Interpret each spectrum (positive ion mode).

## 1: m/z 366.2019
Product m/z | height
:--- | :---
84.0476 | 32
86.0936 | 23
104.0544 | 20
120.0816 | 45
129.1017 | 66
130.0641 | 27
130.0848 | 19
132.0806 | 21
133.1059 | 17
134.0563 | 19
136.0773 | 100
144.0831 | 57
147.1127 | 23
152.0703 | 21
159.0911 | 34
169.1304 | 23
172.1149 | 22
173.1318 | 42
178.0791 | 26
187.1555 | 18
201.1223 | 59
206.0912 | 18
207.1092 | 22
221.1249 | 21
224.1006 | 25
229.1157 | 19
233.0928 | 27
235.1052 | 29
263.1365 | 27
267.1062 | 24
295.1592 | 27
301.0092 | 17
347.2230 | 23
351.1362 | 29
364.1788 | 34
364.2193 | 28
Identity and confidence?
By mass alone: 147.1127 C6H15N2O2+, 132.0806 C9H10N+, 120.0816 C8H10N+. Observed at 2.4 min.

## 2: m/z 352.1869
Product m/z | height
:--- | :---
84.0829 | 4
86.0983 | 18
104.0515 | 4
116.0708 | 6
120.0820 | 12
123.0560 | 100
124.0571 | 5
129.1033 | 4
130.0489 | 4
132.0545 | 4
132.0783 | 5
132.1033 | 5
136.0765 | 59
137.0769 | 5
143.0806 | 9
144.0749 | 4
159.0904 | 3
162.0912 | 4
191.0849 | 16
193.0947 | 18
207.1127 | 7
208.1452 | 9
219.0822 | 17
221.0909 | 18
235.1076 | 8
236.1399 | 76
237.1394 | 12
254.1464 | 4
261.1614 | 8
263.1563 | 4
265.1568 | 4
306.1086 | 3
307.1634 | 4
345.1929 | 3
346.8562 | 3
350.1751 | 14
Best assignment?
Best ion formula, uncertain: C17H26N3O5+. Confidence 0.59. Observed at 2.3 min.
Peak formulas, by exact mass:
  116.0708: C5H10NO2+
  120.0820: C8H10N+
  123.0560: C6H7N2O+
  132.1033: C6H14NO2+
  136.0765: C8H10NO+
  162.0912: C10H12NO+
  207.1127: C11H15N2O2+
  208.1452: C11H18N3O+
  219.0822: C16H11O+
  235.1076: C12H15N2O3+
  236.1399: C12H18N3O2+
  237.1394: C16H17N2+
  261.1614: C15H21N2O2+

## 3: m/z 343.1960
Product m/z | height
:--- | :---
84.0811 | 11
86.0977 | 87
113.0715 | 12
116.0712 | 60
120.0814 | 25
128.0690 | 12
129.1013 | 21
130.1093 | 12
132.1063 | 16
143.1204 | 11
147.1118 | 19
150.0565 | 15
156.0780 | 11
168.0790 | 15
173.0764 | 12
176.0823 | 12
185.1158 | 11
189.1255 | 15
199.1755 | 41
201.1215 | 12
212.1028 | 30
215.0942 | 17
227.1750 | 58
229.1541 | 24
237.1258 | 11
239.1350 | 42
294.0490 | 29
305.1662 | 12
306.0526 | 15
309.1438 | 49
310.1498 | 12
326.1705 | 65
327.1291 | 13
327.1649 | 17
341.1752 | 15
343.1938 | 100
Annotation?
Mass differences fit NH3 to 326.1705. By mass alone: 120.0814 C8H10N+, 116.0712 C5H10NO2+, 113.0715 C5H9N2O+, 86.0977 C5H12N+, 84.0811 C5H10N+. Tentative formulas, best first: C15H27N4O5+ 0.40. Observed at 2.3 min.

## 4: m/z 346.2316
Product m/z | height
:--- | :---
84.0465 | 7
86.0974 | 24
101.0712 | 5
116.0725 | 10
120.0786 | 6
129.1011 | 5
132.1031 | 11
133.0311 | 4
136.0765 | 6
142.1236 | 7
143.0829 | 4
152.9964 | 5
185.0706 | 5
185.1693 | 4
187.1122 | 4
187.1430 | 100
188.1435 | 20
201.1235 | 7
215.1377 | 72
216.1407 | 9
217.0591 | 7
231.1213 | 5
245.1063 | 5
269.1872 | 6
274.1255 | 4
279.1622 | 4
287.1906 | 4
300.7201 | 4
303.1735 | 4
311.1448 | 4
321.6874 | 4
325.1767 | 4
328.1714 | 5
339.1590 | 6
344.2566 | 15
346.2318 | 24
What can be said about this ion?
Best ion formula, uncertain: C16H32N3O5+. This scan alone may not settle the call. Observed at 2.5 min.

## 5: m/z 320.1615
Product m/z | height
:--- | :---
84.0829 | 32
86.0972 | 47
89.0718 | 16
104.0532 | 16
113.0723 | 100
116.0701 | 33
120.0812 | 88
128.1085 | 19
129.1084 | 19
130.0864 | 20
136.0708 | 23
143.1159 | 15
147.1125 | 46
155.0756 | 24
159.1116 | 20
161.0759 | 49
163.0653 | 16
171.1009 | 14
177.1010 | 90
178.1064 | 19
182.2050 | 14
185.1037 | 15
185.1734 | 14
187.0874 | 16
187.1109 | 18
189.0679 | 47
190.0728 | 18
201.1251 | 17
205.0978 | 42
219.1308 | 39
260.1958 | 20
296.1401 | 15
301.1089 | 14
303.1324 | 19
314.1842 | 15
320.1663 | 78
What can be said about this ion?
By mass alone: 147.1125 C6H15N2O2+, 120.0812 C8H10N+, 116.0701 C5H10NO2+, 89.0718 C3H9N2O+, 86.0972 C5H12N+. Observed at 2.3 min.

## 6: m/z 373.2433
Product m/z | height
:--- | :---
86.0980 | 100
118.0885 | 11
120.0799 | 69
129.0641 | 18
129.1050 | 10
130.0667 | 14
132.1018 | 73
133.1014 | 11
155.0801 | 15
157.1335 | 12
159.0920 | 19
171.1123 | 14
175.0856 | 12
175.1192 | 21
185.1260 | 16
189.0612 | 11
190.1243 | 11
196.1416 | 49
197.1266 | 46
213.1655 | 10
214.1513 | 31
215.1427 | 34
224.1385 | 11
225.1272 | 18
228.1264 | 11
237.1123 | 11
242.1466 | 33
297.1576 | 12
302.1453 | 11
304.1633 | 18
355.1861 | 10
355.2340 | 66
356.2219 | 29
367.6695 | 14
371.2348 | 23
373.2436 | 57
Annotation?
Best ion formula, uncertain: C17H33N4O5+. This scan alone may not settle the call. Observed at 2.4 min.

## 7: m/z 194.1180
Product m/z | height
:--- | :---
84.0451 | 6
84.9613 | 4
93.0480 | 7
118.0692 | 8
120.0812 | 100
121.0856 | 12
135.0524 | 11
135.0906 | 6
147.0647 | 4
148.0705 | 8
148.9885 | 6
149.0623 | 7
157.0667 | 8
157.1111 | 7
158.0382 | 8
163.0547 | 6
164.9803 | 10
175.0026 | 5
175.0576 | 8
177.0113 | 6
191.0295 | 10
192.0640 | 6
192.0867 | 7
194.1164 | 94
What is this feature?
By mass alone: 120.0812 C8H10N+, 84.0451 C4H6NO+. Observed at 2.4 min.

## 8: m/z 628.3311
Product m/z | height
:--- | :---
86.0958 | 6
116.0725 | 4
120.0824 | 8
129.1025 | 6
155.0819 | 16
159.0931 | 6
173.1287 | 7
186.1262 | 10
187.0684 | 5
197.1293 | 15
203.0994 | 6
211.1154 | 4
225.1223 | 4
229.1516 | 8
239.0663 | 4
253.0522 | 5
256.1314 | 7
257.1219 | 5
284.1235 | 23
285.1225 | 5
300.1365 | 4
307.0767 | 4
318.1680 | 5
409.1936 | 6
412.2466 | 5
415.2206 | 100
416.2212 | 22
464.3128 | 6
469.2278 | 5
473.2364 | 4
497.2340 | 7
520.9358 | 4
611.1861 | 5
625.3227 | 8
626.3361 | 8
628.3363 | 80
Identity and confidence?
C27H46N7O10+; most likely C27H45N7O10 as [M+H]+. No structure assigned. This scan alone may not settle the call. Confidence 0.80. Observed at 2.4 min.
Peak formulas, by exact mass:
  86.0958: C5H12N+
  129.1025: C6H13N2O+
  155.0819: C7H11N2O2+
  159.0931: C10H11N2+
  173.1287: C8H17N2O2+
  197.1293: C10H17N2O2+
  239.0663: C10H11N2O5+
  409.1936: C15H29N4O9+
  412.2466: C20H34N3O6+
  415.2206: C18H31N4O7+
  469.2278: C16H33N6O10+
  497.2340: C21H33N6O8+
  628.3363: precursor

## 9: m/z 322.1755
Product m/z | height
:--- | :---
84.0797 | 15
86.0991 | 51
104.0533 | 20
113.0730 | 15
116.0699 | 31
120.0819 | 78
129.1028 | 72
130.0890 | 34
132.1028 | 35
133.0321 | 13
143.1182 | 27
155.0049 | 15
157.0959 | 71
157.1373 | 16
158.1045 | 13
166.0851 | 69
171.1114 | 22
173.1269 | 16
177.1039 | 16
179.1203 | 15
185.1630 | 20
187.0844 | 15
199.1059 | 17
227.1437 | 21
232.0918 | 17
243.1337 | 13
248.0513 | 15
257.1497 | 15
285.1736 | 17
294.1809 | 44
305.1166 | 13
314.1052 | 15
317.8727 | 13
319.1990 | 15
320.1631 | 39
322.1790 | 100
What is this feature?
C16H24N3O4+; most likely C16H23N3O4 as [M+H]+. No structure assigned. Observed at 2.4 min.

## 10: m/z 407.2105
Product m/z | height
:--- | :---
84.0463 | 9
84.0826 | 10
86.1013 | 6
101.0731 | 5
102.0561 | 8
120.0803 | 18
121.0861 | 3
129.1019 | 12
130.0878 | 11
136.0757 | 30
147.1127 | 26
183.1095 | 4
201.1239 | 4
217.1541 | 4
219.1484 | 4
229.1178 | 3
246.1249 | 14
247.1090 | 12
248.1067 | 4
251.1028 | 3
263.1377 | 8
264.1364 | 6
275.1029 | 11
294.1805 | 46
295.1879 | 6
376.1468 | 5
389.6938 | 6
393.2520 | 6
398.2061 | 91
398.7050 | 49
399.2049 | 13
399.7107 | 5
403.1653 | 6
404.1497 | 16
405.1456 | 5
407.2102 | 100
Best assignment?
By mass alone: 147.1127 C6H15N2O2+, 120.0803 C8H10N+, 102.0561 C4H8NO2+. Observed at 2.4 min.

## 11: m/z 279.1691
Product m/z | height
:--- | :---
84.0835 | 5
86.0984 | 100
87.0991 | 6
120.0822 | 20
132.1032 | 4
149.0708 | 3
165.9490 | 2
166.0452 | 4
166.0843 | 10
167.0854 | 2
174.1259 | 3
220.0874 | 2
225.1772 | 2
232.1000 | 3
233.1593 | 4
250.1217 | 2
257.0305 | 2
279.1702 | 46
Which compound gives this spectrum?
Ion formula C15H23N2O3+; adduct and structure open. This scan alone may not settle the call. Much of the strong signal is not assigned to this ion. Observed at 2.4 min.

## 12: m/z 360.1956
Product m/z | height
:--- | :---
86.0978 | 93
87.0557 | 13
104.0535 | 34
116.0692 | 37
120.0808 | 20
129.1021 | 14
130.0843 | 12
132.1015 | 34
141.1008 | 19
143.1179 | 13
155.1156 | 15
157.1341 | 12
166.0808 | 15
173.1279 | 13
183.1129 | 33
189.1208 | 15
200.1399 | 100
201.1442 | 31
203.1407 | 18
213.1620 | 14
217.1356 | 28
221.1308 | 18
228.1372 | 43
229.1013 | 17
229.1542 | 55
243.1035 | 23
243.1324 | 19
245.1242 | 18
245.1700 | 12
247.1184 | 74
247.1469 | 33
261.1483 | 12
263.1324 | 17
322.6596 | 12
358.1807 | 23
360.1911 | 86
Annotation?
By mass alone: 120.0808 C8H10N+, 87.0557 C3H7N2O+. Observed at 2.4 min.

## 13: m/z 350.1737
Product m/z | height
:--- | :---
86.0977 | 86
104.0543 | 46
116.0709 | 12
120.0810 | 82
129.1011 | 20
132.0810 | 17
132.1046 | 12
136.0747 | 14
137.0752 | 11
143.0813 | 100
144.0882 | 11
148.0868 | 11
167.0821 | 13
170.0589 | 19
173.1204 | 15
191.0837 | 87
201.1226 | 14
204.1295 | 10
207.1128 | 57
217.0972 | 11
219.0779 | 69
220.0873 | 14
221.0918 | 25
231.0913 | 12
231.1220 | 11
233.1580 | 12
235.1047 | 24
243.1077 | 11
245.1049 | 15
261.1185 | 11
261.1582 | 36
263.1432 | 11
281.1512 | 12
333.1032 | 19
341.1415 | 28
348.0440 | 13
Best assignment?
By mass alone: 148.0868 C8H10N3+, 143.0813 C6H11N2O2+, 132.0810 C9H10N+, 120.0810 C8H10N+, 116.0709 C5H10NO2+, 86.0977 C5H12N+. Observed at 2.3 min.

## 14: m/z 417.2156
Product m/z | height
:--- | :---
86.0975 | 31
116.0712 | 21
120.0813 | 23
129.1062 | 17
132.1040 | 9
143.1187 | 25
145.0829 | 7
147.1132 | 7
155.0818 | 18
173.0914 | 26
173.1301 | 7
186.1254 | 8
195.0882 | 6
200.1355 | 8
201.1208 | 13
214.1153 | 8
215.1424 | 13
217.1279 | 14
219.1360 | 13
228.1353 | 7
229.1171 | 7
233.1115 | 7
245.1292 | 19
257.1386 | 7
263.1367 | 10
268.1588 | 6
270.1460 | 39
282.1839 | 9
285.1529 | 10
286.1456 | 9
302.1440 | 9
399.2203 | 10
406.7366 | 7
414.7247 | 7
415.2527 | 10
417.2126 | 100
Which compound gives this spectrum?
Tentatively NC(Cc1ccccc1)C(=O)N1CCCC1C(=O)NCC(=O)N1CCCC1C(=O)O or a related isomer (C21H28N4O5, [M+H]+). This scan alone may not settle the call. Confidence 0.52. Observed at 2.3 min.
Peak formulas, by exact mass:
  86.0975: C5H12N+
  116.0712: C5H10NO2+
  120.0813: C8H10N+
  143.1187: C7H15N2O+
  147.1132: C6H15N2O2+
  155.0818: C7H11N2O2+
  173.1301: C8H17N2O2+
  195.0882: C8H11N4O2+
  219.1360: C9H19N2O4+
  228.1353: C10H18N3O3+
  245.1292: C14H17N2O2+
  257.1386: C13H21O5+
  263.1367: C9H19N4O5+
  268.1588: C17H20N2O+•
  270.1460: C12H20N3O4+
  286.1456: C17H20NO3+
  302.1440: C20H18N2O+•
  417.2126: precursor
Possible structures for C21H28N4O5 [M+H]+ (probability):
  NC(Cc1ccccc1)C(=O)N1CCCC1C(=O)NCC(=O)N1CCCC1C(=O)O 0.52
  other 0.48

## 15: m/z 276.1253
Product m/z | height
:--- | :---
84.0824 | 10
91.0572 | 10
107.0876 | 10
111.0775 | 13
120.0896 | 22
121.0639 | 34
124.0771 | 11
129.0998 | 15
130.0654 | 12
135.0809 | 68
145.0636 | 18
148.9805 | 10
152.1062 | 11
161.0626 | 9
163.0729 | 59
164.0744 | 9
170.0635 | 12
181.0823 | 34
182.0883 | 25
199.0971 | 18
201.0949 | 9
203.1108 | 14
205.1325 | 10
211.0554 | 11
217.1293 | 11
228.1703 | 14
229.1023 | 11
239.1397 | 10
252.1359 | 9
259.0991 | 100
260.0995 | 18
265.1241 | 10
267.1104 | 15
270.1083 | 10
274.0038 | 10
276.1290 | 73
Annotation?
Ion formula C12H22NO4S+; adduct and structure open. This scan alone may not settle the call. Observed at 2.3 min.

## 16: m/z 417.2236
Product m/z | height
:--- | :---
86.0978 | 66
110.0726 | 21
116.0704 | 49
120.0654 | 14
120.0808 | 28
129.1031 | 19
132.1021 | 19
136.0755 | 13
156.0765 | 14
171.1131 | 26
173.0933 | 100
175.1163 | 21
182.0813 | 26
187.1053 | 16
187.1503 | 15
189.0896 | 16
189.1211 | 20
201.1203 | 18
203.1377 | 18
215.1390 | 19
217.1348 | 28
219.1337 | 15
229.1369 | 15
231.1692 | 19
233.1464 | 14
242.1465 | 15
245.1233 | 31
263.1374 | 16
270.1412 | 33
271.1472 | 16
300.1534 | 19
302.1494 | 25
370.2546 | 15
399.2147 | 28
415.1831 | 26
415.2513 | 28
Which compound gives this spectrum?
Mass differences fit H2O to 399.2147. By mass alone: 156.0765 C6H10N3O2+, 129.1031 C6H13N2O+, 120.0808 C8H10N+, 120.0654 C4H10NO3+, 116.0704 C5H10NO2+. Observed at 2.3 min.

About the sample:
Organism: Mus musculus
Instrument: maXis
Preparation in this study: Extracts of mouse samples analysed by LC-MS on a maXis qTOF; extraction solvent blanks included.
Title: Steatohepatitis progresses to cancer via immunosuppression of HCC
